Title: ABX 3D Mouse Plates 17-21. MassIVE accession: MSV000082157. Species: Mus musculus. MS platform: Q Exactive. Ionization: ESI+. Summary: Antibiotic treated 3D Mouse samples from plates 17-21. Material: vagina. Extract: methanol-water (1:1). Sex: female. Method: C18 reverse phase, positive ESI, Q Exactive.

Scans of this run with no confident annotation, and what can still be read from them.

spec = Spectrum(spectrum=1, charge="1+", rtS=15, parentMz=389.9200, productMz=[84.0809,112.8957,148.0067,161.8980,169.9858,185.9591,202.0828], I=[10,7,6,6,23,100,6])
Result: Reads as inorganic or metal-containing ion. (p = 0.65)

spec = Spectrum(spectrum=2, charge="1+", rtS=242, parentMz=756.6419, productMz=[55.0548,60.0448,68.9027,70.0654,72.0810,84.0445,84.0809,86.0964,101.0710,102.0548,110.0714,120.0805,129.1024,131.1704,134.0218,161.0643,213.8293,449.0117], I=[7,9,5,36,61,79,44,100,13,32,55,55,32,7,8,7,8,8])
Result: By mass alone: 129.1024 C6H13N2O+, 120.0805 C8H10N+, 110.0714 C5H8N3+, 102.0548 C4H8NO2+, 101.0710 C4H9N2O+, 86.0964 C5H12N+, 84.0809 C5H10N+, 84.0445 C4H6NO+, 72.0810 C4H10N+, 70.0654 C4H8N+, 60.0448 C2H6NO+, 55.0548 C4H7+. Commonly read as 120.0805 (phenylalanine immonium), 110.0714 (histidine immonium), 86.0964 (leucine or isoleucine immonium), though other structures fit. No confident formula. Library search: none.

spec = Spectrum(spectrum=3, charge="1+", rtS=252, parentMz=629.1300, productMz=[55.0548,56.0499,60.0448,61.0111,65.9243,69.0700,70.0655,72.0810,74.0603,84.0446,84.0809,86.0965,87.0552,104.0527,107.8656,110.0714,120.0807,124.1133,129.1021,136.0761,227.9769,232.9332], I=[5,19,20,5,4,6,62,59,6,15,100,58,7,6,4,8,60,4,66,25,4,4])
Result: By mass alone: 136.0761 C8H10NO+, 129.1021 C6H13N2O+, 120.0807 C8H10N+, 110.0714 C5H8N3+, 87.0552 C3H7N2O+, 86.0965 C5H12N+, 84.0809 C5H10N+, 84.0446 C4H6NO+, 74.0603 C3H8NO+, 72.0810 C4H10N+, 70.0655 C4H8N+, 69.0700 C5H9+, 60.0448 C2H6NO+, 56.0499 C3H6N+, 55.0548 C4H7+. Commonly read as 136.0761 (tyrosine immonium), 120.0807 (phenylalanine immonium), 86.0965 (leucine or isoleucine immonium), though other structures fit. No confident formula. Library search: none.

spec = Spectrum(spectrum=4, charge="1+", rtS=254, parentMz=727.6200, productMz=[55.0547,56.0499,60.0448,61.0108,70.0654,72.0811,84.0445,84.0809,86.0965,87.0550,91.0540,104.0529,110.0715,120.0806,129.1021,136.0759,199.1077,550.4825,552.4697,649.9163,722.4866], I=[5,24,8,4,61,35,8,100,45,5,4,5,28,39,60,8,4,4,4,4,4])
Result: By mass alone: 136.0759 C8H10NO+, 129.1021 C6H13N2O+, 120.0806 C8H10N+, 110.0715 C5H8N3+, 86.0965 C5H12N+, 84.0809 C5H10N+, 84.0445 C4H6NO+, 72.0811 C4H10N+, 70.0654 C4H8N+, 60.0448 C2H6NO+, 56.0499 C3H6N+, 55.0547 C4H7+. Commonly read as 120.0806 (phenylalanine immonium), 110.0715 (histidine immonium), 86.0965 (leucine or isoleucine immonium), though other structures fit. Formula candidates: C42H83N2O7+, score 0.33. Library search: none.

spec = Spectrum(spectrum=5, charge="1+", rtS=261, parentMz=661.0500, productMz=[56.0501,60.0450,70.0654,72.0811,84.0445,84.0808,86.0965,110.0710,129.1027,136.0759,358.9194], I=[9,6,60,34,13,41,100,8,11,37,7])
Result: By mass alone: 136.0759 C8H10NO+, 129.1027 C6H13N2O+, 110.0710 C5H8N3+, 86.0965 C5H12N+, 84.0808 C5H10N+, 84.0445 C4H6NO+, 72.0811 C4H10N+, 70.0654 C4H8N+, 56.0501 C3H6N+. Commonly read as 136.0759 (tyrosine immonium), 86.0965 (leucine or isoleucine immonium), 84.0808 (lysine or pipecolate immonium), though other structures fit. No confident formula. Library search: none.

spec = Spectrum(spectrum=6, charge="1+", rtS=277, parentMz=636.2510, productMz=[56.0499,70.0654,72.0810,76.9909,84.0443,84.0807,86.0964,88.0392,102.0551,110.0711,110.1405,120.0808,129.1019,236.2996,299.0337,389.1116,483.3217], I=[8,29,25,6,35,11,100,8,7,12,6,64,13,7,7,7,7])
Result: By mass alone: 129.1019 C6H13N2O+, 120.0808 C8H10N+, 110.0711 C5H8N3+, 102.0551 C4H8NO2+, 88.0392 C3H6NO2+, 86.0964 C5H12N+, 84.0807 C5H10N+, 84.0443 C4H6NO+, 72.0810 C4H10N+, 70.0654 C4H8N+, 56.0499 C3H6N+. Commonly read as 120.0808 (phenylalanine immonium), 86.0964 (leucine or isoleucine immonium), 84.0443 (glutamate or glutamine fragment), though other structures fit. Formula candidates: C28H38N5O12+, score 0.12. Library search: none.

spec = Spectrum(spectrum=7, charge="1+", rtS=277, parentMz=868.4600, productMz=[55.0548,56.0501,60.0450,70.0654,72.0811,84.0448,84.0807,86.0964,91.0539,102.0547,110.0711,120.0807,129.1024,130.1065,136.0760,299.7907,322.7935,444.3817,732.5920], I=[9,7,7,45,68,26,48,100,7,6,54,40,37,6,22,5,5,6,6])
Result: By mass alone: 136.0760 C8H10NO+, 129.1024 C6H13N2O+, 120.0807 C8H10N+, 110.0711 C5H8N3+, 102.0547 C4H8NO2+, 91.0539 C7H7+, 86.0964 C5H12N+, 84.0807 C5H10N+, 84.0448 C4H6NO+, 72.0811 C4H10N+, 70.0654 C4H8N+, 60.0450 C2H6NO+, 56.0501 C3H6N+, 55.0548 C4H7+. Commonly read as 136.0760 (tyrosine immonium), 120.0807 (phenylalanine immonium), 110.0711 (histidine immonium), though other structures fit. No confident formula. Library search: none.

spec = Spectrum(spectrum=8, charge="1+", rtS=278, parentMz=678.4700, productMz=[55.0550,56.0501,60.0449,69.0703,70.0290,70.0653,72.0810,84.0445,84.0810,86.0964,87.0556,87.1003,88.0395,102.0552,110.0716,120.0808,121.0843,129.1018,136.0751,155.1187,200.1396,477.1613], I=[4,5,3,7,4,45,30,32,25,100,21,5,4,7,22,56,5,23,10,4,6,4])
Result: By mass alone: 129.1018 C6H13N2O+, 120.0808 C8H10N+, 110.0716 C5H8N3+, 102.0552 C4H8NO2+, 87.0556 C3H7N2O+, 86.0964 C5H12N+, 84.0810 C5H10N+, 84.0445 C4H6NO+, 72.0810 C4H10N+, 70.0653 C4H8N+, 69.0703 C5H9+. Commonly read as 120.0808 (phenylalanine immonium), 110.0716 (histidine immonium), 86.0964 (leucine or isoleucine immonium), though other structures fit. No confident formula. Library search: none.
